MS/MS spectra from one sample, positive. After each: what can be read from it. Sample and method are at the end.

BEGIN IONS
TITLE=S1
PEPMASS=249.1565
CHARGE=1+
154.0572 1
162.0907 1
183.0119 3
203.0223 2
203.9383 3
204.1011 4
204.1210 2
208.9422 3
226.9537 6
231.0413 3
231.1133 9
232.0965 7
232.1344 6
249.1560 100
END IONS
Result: Ion formula probably C12H22N2NaO2+. Another ion of the same compound would help confirm this. It comes off at 2.0 min.

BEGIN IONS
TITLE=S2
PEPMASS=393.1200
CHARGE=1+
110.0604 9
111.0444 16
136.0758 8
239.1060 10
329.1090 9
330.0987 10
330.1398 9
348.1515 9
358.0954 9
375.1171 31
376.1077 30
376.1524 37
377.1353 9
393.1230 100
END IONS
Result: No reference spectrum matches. Formula: undetermined. Low-mass fragments fit 111.0444 C6H7O2+, 110.0604 C6H8NO+. It comes off at 2.0 min.

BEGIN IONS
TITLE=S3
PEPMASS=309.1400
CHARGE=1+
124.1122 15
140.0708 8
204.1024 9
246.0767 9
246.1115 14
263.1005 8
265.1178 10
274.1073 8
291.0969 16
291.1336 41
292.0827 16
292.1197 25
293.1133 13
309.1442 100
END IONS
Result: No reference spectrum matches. Formula: undetermined. Low-mass fragments fit 140.0708 C7H10NO2+, 124.1122 C8H14N+. It comes off at 2.0 min.

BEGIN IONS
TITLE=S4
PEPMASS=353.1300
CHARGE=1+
201.0913 22
246.1128 19
289.1116 19
290.1022 41
291.1324 21 C15H19N2O4+ (loss of C2F2)
307.1262 20 C16H17F2N2O2+ (loss of CH2O2)
308.1118 34
317.1086 21 C17H15F2N2O2+ (loss of 2 H2O)
318.0958 32 C17H14F2NO3+ (loss of H2O + NH3)
335.1215 70 C17H17F2N2O3+ (loss of H2O)
336.1105 55
337.0991 20 C16H15F2N2O4+ (loss of CH4)
337.1379 18
353.1323 100 C17H19F2N2O4+ (precursor)
END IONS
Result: Ion formula probably C17H19F2N2O4+. This scan alone may not settle the call. It comes off at 2.1 min.

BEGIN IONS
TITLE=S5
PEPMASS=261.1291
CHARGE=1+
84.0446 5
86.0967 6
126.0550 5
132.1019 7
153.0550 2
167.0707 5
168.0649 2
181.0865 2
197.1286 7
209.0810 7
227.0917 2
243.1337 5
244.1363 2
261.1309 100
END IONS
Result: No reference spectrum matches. Formula: undetermined. It comes off at 2.1 min.

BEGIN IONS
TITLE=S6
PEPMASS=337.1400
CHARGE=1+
105.0699 17 C8H9+
124.0756 13 C7H10NO+
146.0814 13 C6H12NO3+
274.1071 21 C15H16NO4+ (loss of CH5NO2)
277.1177 12 C14H17N2O4+ (loss of C2H4O2)
291.1324 13
292.1201 12
301.1153 13
319.0891 15
319.1273 36 C16H19N2O5+ (loss of H2O)
320.0782 13
320.1165 33
321.1072 17 C15H17N2O6+ (loss of CH4)
337.1384 100 C16H21N2O6+ (precursor)
END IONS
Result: Ion formula probably C16H21N2O6+. This scan alone may not settle the call. It comes off at 2.1 min.

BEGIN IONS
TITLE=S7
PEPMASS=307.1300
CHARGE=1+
83.0493 8 C5H7O+
105.0699 8 C8H9+
124.0757 8 C7H10NO+
138.0551 8 C7H8NO2+
145.1008 8 C11H13+
244.0968 8 C14H14NO3+ (loss of CH5NO2)
261.1214 8
262.1086 9 C14H16NO4+ (loss of CH3NO)
289.0773 8
289.1168 22 C15H17N2O4+ (loss of H2O)
290.1045 16
290.1405 13
291.1351 10
307.1281 100 C15H19N2O5+ (precursor)
END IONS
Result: Composition C15H19N2O5+; not identified further. This scan alone may not settle the call. It comes off at 2.1 min.

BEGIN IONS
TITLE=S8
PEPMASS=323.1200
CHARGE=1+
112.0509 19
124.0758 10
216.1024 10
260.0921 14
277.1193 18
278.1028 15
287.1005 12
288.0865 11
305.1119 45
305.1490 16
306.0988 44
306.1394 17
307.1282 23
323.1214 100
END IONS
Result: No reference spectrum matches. Formula: undetermined. It comes off at 2.2 min.

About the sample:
Source given for the study: environmental samples
Acquired on: Q Exactive
Preparation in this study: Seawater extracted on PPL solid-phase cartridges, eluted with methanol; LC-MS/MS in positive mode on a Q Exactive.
Method: positive mode
Extract: PPL solid-phase extraction
Material: seawater dissolved organic matter
Study: Marine DOM Hawaii K-Bay Survey
Keywords: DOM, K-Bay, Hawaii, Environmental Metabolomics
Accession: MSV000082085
